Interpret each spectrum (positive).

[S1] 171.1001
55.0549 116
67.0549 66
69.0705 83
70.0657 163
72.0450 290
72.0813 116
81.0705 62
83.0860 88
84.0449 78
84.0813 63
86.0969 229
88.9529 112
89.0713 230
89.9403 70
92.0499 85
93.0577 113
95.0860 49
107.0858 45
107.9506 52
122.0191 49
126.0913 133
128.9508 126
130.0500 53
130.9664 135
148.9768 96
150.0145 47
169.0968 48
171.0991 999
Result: By mass alone: 107.0858 C8H11+, 95.0860 C7H11+, 83.0860 C6H11+. It comes off at 131 s.

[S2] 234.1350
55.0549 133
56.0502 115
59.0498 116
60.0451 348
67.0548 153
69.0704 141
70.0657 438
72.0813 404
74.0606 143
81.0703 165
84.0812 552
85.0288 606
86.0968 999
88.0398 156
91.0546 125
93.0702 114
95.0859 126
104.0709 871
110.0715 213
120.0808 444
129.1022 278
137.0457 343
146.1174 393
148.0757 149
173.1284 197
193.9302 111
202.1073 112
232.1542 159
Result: Ion C10H20NO5+, likely [M+H]+ of C10H19NO5; structure open. This scan alone may not settle the call. Confidence 0.71. It comes off at 134 s.
Structure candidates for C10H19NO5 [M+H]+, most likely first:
- Methyl pantothenate, COC(=O)CCNC(=O)C(O)C(C)(C)CO 0.45
- other 0.55
Peaks:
- 202.1073: C9H16NO4+ loss of CH4O
- 148.0757: C9H10NO+ loss of CH10O4
- 146.1174: C7H16NO2+ loss of C3H4O3
- 137.0457: C4H9O5+ loss of C6H11N
- 120.0808: C8H10N+ loss of C2H10O5
- 104.0709: C4H10NO2+ loss of C6H10O3
- 95.0859: C7H11+ loss of C3H9NO5
- 93.0702: C7H9+ loss of C3H11NO5
- 91.0546: C7H7+ loss of C3H13NO5
- 88.0398: C3H6NO2+ loss of C7H14O3
- 86.0968: C5H12N+ loss of C5H8O5
- 85.0288: C4H5O2+ loss of C6H15NO3
- 84.0812: C5H10N+ loss of C5H10O5
- 81.0703: C6H9+ loss of C4H11NO5
- 74.0606: C3H8NO+ loss of C7H12O4
- 72.0813: C4H10N+ loss of C6H10O5
- 70.0657: C4H8N+ loss of C6H12O5
- 69.0704: C5H9+ loss of C5H11NO5
- 67.0548: C5H7+ loss of C5H13NO5
- 60.0451: C2H6NO+ loss of C8H14O4
- 59.0498: C3H7O+ loss of C7H13NO4
- 56.0502: C3H6N+ loss of C7H14O5
- 55.0549: C4H7+ loss of C6H13NO5

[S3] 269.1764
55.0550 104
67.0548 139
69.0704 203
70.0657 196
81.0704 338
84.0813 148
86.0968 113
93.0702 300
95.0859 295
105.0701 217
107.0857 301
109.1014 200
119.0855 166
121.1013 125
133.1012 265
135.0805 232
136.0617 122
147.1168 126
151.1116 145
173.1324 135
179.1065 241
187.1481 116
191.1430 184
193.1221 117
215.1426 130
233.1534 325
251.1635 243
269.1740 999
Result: By mass alone: 147.1168 C11H15+, 133.1012 C10H13+, 121.1013 C9H13+, 119.0855 C9H11+, 109.1014 C8H13+, 107.0857 C8H11+, 105.0701 C8H9+, 95.0859 C7H11+, 93.0702 C7H9+, 86.0968 C5H12N+, 84.0813 C5H10N+, 81.0704 C6H9+, 70.0657 C4H8N+, 69.0704 C5H9+, 67.0548 C5H7+, 55.0550 C4H7+. It comes off at 136 s.

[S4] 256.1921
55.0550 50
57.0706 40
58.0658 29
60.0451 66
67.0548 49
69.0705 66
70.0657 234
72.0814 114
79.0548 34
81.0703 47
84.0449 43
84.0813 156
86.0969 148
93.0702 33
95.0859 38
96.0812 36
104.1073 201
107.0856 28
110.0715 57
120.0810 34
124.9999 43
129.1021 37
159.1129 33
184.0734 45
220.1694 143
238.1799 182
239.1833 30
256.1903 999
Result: Ion formula probably C14H26NO3+. This scan alone may not settle the call. Confidence 0.74. It comes off at 132 s.
Peaks:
- 256.1903: C14H26NO3+ (precursor)
- 238.1799: C14H24NO2+ loss of H2O
- 220.1694: C14H22NO+ loss of 2 H2O
- 120.0810: C8H10N+ loss of C6H16O3
- 107.0856: C8H11+ loss of C6H15NO3
- 104.1073: C5H14NO+ loss of C9H12O2
- 96.0812: C6H10N+ loss of C8H16O3
- 95.0859: C7H11+ loss of C7H15NO3
- 93.0702: C7H9+ loss of C7H17NO3
- 86.0969: C5H12N+ loss of C9H14O3
- 84.0813: C5H10N+ loss of C9H16O3
- 84.0449: C4H6NO+ loss of C10H20O2
- 81.0703: C6H9+ loss of C8H17NO3
- 79.0548: C6H7+ loss of C8H19NO3
- 72.0814: C4H10N+ loss of C10H16O3
- 70.0657: C4H8N+ loss of C10H18O3
- 69.0705: C5H9+ loss of C9H17NO3
- 67.0548: C5H7+ loss of C9H19NO3
- 60.0451: C2H6NO+ loss of C12H20O2
- 58.0658: C3H8N+ loss of C11H18O3
- 57.0706: C4H9+ loss of C10H17NO3
- 55.0550: C4H7+

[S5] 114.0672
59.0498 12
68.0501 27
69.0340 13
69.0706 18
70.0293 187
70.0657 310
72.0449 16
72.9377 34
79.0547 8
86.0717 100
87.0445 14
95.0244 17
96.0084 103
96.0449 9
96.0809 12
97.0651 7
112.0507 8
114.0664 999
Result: Neutral losses: CO to 86.0717. By mass alone: 72.0449 C3H6NO+, 70.0657 C4H8N+, 70.0293 C3H4NO+, 69.0706 C5H9+, 68.0501 C4H6N+. It comes off at 136 s.

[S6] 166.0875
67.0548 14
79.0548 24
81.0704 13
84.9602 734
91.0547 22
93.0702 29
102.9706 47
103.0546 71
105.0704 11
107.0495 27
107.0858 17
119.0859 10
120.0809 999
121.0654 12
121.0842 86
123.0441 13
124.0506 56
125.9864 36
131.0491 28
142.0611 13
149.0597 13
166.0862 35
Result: [M+H]+ of C9H11NO2; best candidate, uncertain: Phenylalanine, NC(Cc1ccccc1)C(=O)O. Confidence 0.56. It comes off at 134 s.
Structure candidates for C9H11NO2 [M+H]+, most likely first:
- Phenylalanine, NC(Cc1ccccc1)C(=O)O 0.56
- other 0.44
Peaks:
- 166.0862: C9H12NO2+ (precursor)
- 120.0809: C8H10N+ loss of CH2O2
- 103.0546: C8H7+ loss of CH5NO2

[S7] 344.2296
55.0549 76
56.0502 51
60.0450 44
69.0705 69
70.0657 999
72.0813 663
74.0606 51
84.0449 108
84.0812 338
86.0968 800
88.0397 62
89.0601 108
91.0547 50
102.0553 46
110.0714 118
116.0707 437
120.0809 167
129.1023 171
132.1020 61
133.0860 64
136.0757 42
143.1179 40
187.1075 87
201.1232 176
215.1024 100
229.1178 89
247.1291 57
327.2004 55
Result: Ion formula probably C14H34NO8+. Confidence 0.57. It comes off at 134 s.
Peaks:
- 133.0860: C6H13O3+
- 91.0547: C7H7+
- 89.0601: C4H9O2+
- 69.0705: C5H9+
- 55.0549: C4H7+

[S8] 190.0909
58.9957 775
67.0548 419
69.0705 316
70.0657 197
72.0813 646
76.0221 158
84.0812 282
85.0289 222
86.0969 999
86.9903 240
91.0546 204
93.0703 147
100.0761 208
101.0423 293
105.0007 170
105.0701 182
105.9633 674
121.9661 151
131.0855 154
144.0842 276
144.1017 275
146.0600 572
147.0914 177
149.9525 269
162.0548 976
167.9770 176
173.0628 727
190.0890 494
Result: Ion C8H16NO2S+, likely [M+H]+ of C8H15NO2S; structure open. Class: Carboxylic acids and derivatives. Confidence 0.84. It comes off at 132 s.
Peaks:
- 190.0890: C8H16NO2S+ (precursor)
- 173.0628: C8H13O2S+ loss of NH3
- 144.1017: C7H14NO2+ loss of CH2S
- 144.0842: C7H14NS+ loss of CH2O2
- 105.0701: C8H9+ loss of H7NO2S
- 105.0007: C3H5O2S+ loss of C5H11N
- 101.0423: C5H9S+ loss of C3H7NO2
- 100.0761: C5H10NO+ loss of C3H6OS
- 93.0703: C7H9+ loss of CH7NO2S
- 91.0546: C7H7+ loss of CH9NO2S
- 86.9903: C3H3OS+ loss of C5H13NO
- 86.0969: C5H12N+ loss of C3H4O2S
- 85.0289: C4H5O2+ loss of C4H11NS
- 84.0812: C5H10N+ loss of C3H6O2S
- 76.0221: C2H6NS+ loss of C6H10O2
- 72.0813: C4H10N+ loss of C4H6O2S
- 70.0657: C4H8N+ loss of C4H8O2S
- 69.0705: C5H9+ loss of C3H7NO2S
- 67.0548: C5H7+ loss of C3H9NO2S
- 58.9957: C2H3S+ loss of C6H13NO2

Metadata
Sample origin: Mus musculus
MS platform: Q Exactive Plus
Run details: time: 10 days of treatment; material: large intestine tissue; health: acute Chagas disease (T. cruzi infected); intestine segment position: C; treatment: vehicle
Dataset: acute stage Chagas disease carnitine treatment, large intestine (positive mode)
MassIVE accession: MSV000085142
